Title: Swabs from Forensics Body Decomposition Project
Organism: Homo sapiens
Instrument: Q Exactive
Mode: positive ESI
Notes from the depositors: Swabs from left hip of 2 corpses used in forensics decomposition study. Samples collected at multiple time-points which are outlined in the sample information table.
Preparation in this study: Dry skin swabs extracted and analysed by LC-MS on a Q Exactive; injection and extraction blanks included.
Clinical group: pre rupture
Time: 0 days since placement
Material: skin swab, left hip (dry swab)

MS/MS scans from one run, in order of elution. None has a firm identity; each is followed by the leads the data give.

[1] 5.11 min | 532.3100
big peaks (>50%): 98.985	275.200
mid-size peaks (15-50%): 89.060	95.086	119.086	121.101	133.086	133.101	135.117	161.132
Ion C26H46NO10+, likely [M+NH4]+ of C26H42O10; structure open.
Annotated peaks: 275.200 = C18H27O2+ | 161.132 = C12H17+ | 135.117 = C10H15+ | 121.101 = C9H13+ | 119.086 = C9H11+ | 95.086 = C7H11+ | 89.060 = C4H9O2+

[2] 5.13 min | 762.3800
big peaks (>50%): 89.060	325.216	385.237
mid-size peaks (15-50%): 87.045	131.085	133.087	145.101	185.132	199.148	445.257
By mass alone: 145.101 C11H13+, 131.085 C10H11+, 89.060 C4H9O2+, 87.045 C4H7O2+. No confident formula. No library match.

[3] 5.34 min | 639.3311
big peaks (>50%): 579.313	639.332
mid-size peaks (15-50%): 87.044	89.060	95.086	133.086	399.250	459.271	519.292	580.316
Mass differences fit C2H4O2 to 579.313, C6H12O6 to 459.271. By mass alone: 95.086 C7H11+, 89.060 C4H9O2+, 87.044 C4H7O2+. No confident formula. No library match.

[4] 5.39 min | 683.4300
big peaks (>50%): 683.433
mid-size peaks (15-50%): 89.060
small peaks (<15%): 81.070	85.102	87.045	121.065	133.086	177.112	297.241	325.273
Ion formula probably C35H64NaO11+. This ion alone may not settle the call.
Annotated peaks: 683.433 = precursor | 121.065 = C8H9O+ | 89.060 = C4H9O2+ | 87.045 = C4H7O2+ | 85.102 = C6H13+ | 81.070 = C6H9+

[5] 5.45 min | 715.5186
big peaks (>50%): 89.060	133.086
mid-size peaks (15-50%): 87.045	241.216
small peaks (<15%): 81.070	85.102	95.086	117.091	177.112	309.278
Ion C36H75O13+, likely [M+H]+ of C36H74O13; structure open. Likely class: Organooxygen compounds. This scan alone may not settle the call.
Candidates for C36H74O13 [M+H]+, with the chance of each: 30% CCCCCCCCCCCCOCCOCCOCCOCCOCCOCCOCCOCCOCCOCCOCCOCCO | 70% none of these
Annotated peaks: 309.278 = C20H37O2+ | 241.216 = C15H29O2+ | 117.091 = C6H13O2+ | 95.086 = C7H11+ | 89.060 = C4H9O2+ | 87.045 = C4H7O2+ | 85.102 = C6H13+ | 81.070 = C6H9+

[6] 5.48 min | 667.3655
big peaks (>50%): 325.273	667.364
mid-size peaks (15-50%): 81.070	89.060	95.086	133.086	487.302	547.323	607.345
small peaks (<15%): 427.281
Mass differences fit C2H4O2 to 607.345, C6H12O6 to 487.302. By mass alone: 95.086 C7H11+, 89.060 C4H9O2+, 81.070 C6H9+. No confident formula. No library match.

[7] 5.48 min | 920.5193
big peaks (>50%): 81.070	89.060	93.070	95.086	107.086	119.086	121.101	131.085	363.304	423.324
Ion formula probably C45H78NO18+.
Annotated peaks: 363.304 = C27H39+ | 131.085 = C10H11+ | 121.101 = C9H13+ | 119.086 = C9H11+ | 107.086 = C8H11+ | 95.086 = C7H11+ | 93.070 = C7H9+ | 89.060 = C4H9O2+ | 81.070 = C6H9+

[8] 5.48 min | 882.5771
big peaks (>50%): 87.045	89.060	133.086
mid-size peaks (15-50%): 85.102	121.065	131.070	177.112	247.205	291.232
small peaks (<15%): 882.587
By mass alone: 121.065 C8H9O+, 89.060 C4H9O2+, 87.045 C4H7O2+, 85.102 C6H13+. No confident formula. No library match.
